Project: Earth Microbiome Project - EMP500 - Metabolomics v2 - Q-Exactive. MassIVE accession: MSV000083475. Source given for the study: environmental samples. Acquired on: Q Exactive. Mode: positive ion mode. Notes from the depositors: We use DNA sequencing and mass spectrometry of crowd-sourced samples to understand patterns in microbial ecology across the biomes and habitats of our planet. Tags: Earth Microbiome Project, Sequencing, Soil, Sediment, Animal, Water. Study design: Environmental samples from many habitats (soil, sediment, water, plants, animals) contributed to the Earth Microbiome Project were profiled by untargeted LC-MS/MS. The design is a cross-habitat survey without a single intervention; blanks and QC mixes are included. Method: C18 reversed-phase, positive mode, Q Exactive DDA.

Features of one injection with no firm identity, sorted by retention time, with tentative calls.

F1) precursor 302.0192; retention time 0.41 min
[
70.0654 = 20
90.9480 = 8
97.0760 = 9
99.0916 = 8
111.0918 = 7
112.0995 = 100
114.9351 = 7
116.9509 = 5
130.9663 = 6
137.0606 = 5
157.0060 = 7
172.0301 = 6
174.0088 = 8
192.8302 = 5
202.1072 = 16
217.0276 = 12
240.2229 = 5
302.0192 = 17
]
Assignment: By mass alone: 99.0916 C5H11N2+, 97.0760 C5H9N2+, 70.0654 C4H8N+. Possible markers: 70.0654 (proline immonium).

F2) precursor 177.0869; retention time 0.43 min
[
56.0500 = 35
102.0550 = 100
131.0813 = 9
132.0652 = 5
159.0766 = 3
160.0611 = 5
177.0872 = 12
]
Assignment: Likely Ethylenediaminediacetic acid, O=C(O)CNCCNCC(=O)O (C6H12N2O4, [M+H]+). Likely class: Carboxylic acids and derivatives.
Chance of each structure for C6H12N2O4 [M+H]+: Ethylenediaminediacetic acid, O=C(O)CNCCNCC(=O)O 0.72; 2-[2-aminoethyl(carboxymethyl)amino]acetic acid, NCCN(CC(=O)O)CC(=O)O 0.11; not listed 0.17
Peak assignments: 56.0500 C3H6N+ (C3H7NO4 lost); 102.0550 C4H8NO2+ from *CCNCC(=O)O; 131.0813 C5H11N2O2+ (CH2O2 lost); 132.0652 C5H10NO3+ (CH3NO lost); 160.0611 C6H10NO4+ (NH3 lost); 177.0872 C6H13N2O4+ (precursor)

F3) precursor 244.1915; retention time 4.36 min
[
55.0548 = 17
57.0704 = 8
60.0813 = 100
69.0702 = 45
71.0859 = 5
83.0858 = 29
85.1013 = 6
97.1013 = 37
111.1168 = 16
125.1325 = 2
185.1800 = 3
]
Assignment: Tentative composition C13H26NO3+. Another ion of the same compound would help confirm this.
Peak assignments: 55.0548 C4H7+ (C9H19NO3 lost); 57.0704 C4H9+ (C9H17NO3 lost); 60.0813 C3H10N+ (C10H16O3 lost); 69.0702 C5H9+ (C8H17NO3 lost); 71.0859 C5H11+ (C8H15NO3 lost); 83.0858 C6H11+ (C7H15NO3 lost); 85.1013 C6H13+ (C7H13NO3 lost); 97.1013 C7H13+ (C6H13NO3 lost); 111.1168 C8H15+ (C5H11NO3 lost)

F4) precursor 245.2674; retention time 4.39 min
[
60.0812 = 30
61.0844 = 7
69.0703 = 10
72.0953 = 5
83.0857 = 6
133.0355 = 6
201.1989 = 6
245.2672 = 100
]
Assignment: Unknown.

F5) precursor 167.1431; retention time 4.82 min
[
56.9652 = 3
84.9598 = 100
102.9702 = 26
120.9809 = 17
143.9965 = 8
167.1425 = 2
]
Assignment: The ion is C11H19O+. A better scan would help confirm this. Some main peaks are unassigned, so the spectrum may be mixed.

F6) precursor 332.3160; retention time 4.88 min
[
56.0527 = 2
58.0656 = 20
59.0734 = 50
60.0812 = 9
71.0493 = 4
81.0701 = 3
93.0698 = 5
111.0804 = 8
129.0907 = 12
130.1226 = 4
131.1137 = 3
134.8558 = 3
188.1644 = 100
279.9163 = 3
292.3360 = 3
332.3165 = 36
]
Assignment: Tentative composition C19H42NO3+.
Peak assignments: 58.0656 C3H8N+; 60.0812 C3H10N+; 71.0493 C4H7O+; 93.0698 C7H9+; 111.0804 C7H11O+; 129.0907 C7H13O2+; 130.1226 C7H16NO+; 188.1644 C10H22NO2+ (C9H20O lost); 332.3165 C19H42NO3+ (precursor)

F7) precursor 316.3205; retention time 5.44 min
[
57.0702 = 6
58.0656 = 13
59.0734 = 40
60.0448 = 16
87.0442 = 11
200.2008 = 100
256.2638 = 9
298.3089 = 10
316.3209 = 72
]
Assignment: Tentative composition C19H42NO2+. A better scan would help confirm this.
Peak assignments: 57.0702 C4H9+; 58.0656 C3H8N+; 60.0448 C2H6NO+; 87.0442 C4H7O2+; 200.2008 C12H26NO+ (C7H16O lost); 256.2638 C16H34NO+ (C3H8O lost); 316.3209 C19H42NO2+ (precursor)

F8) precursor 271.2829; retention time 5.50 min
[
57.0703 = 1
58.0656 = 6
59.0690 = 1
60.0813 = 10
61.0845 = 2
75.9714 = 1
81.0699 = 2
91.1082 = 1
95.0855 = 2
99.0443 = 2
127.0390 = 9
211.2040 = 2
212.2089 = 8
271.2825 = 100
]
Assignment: Neutral losses: C3H9N to 212.2089. By mass alone: 60.0813 C3H10N+, 58.0656 C3H8N+, 57.0703 C4H9+.
